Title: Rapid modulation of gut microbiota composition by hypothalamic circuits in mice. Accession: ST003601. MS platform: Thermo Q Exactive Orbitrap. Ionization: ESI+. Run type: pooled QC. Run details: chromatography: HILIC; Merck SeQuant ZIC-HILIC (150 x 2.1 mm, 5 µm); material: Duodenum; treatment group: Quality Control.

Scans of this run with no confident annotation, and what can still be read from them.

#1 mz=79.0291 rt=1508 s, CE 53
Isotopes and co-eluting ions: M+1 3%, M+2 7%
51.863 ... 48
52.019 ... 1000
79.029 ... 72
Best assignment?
Ion C4H3N2+, likely [M+H]+ of C4H2N2; structure open. A better scan would help confirm this.
Annotated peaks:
- 52.019: C3H2N+ (loss of HCN)
- 79.029: C4H3N2+ precursor

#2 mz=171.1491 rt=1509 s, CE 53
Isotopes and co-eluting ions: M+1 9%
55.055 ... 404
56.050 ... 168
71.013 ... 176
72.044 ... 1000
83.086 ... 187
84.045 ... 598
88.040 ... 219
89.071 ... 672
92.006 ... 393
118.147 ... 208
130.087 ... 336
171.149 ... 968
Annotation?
Tentatively 3-Cyclohexyl-1,1-dimethylurea, CN(C)C(=O)NC1CCCCC1 (C9H18N2O, [M+H]+).
Annotated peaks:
- 55.055: C4H7+
- 56.050: C3H6N+
- 72.044: C3H6NO+ (loss of C6H13N)
- 83.086: C6H11+ (loss of C3H8N2O)
- 84.045: C4H6NO+ (loss of C5H13N)
- 89.071: C3H9N2O+ (loss of C6H10)
- 171.149: C9H19N2O+ precursor
Possible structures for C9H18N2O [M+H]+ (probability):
- 3-Cyclohexyl-1,1-dimethylurea, CN(C)C(=O)NC1CCCCC1, p=59%
- N,N,4,4,6-pentamethyl-5,6-dihydro-1,3-oxazin-2-amine, CC1CC(C)(C)N=C(N(C)C)O1, p=10%
- something else, p=31%

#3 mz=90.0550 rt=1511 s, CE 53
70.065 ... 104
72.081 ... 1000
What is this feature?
The ion is C3H8NO2+. Some main peaks are unassigned, so the spectrum may be mixed. The spectrum may be mixed.

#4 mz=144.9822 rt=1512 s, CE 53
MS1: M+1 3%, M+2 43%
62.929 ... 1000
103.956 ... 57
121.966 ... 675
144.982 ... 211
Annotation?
Likely inorganic or metal-containing ion.

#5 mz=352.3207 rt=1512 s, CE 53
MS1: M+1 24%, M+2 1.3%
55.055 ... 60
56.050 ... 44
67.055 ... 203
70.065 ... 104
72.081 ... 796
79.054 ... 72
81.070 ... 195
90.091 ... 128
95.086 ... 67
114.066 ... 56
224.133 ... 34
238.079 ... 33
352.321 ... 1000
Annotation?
Tentatively 2-(dimethylamino)ethyl (9Z,12Z)-octadeca-9,12-dienoate, CCCCCC=CCC=CCCCCCCCC(=O)OCCN(C)C or a related isomer (C22H41NO2, [M+H]+). Class: Fatty Acyls.
Annotated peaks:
- 55.055: C4H7+
- 56.050: C3H6N+
- 67.055: C5H7+
- 70.065: C4H8N+
- 72.081: C4H10N+
- 79.054: C6H7+
- 81.070: C6H9+
- 90.091: C4H12NO+
- 95.086: C7H11+
- 352.321: C22H42NO2+ precursor
Possible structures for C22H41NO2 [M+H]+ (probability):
- 2-(dimethylamino)ethyl (9Z,12Z)-octadeca-9,12-dienoate, CCCCCC=CCC=CCCCCCCCC(=O)OCCN(C)C, p=56%
- N-(1-hydroxybutan-2-yl)octadeca-9,12-dienamide, CCCCCC=CCC=CCCCCCCCC(=O)NC(CC)CO, p=5%
- something else, p=39%

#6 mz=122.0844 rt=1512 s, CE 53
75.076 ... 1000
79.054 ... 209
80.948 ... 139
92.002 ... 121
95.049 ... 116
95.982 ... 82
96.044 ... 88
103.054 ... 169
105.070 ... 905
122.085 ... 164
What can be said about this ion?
Fragments with one fitting formula: 79.054 C6H7+. Formula: undetermined. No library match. The spectrum may be mixed.

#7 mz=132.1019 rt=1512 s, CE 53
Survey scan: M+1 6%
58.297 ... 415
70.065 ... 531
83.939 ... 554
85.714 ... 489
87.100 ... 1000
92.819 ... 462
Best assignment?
Ion C6H14NO2+, likely [M+H]+ of C6H13NO2; structure open. Some main peaks are unassigned, so the spectrum may be mixed.

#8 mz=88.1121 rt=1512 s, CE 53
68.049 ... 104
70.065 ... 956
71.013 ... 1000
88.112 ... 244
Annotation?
The ion is C5H14N+. The spectrum may be mixed.

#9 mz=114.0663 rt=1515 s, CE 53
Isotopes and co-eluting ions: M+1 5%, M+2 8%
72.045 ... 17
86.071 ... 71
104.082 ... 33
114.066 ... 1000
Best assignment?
[M+H]+ of C4H7N3O, probably Creatinine, CN1CC(=O)NC1=N.
Annotated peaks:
- 72.045: C3H6NO+ (loss of CH2N2)
- 86.071: C3H8N3+ (loss of CO)
- 114.066: C4H8N3O+ precursor
Possible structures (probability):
- Creatinine, CN1CC(=O)NC1=N as [M+H]+, p=71%
- Creatine, CN(CC(=O)O)C(=N)N as [M+H-H2O]+, p=5%
- something else, p=24%

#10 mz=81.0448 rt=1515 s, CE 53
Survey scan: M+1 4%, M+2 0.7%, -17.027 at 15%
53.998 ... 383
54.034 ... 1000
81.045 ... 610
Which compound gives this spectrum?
Ion formula probably C4H5N2+.
Annotated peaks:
- 54.034: C3H4N+ (loss of HCN)
- 81.045: C4H5N2+ precursor
Possible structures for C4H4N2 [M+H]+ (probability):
- Pyrimidine, c1cncnc1, p=35%
- Pyrazine, c1cnccn1, p=3%
- something else, p=62%

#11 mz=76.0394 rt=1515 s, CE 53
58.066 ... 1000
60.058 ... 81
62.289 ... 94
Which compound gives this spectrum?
The ion is C2H6NO2+. A better scan would help confirm this. Some main peaks are unassigned, so the spectrum may be mixed.

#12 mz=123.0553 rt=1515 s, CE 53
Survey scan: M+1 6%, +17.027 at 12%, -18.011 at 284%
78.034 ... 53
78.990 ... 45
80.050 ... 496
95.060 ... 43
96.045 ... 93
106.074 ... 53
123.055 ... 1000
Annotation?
Tentatively Nicotinamide, NC(=O)c1cccnc1 (C6H6N2O, [M+H]+). Class: Pyridines and derivatives.
Annotated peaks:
- 78.034: C5H4N+ (loss of CH3NO)
- 80.050: C5H6N+ (loss of HNCO)
- 95.060: C5H7N2+ (loss of CO)
- 96.045: C5H6NO+ (loss of HCN)
- 123.055: C6H7N2O+ precursor
Possible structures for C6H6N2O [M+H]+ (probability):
- Nicotinamide, NC(=O)c1cccnc1, p=63%
- something else, p=37%

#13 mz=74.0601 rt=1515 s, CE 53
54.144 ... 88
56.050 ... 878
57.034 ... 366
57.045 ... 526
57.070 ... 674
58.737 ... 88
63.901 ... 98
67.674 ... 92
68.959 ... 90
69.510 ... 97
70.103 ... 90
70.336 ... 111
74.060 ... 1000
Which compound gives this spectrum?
The ion is C3H8NO+. A better scan would help confirm this. The spectrum may be mixed.

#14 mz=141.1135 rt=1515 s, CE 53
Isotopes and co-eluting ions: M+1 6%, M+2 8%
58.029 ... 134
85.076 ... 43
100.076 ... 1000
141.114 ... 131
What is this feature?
The ion is C6H13N4+.

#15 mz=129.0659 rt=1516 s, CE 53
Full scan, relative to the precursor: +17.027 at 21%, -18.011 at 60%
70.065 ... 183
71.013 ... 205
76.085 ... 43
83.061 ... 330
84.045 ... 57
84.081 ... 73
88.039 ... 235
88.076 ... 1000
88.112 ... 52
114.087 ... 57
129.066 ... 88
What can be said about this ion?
Ion C5H9N2O2+, likely [M+H]+ of C5H8N2O2; structure open.

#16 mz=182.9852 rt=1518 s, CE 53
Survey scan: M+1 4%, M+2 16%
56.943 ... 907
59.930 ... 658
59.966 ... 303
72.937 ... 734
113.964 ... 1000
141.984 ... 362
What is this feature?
Likely inorganic or metal-containing ion.
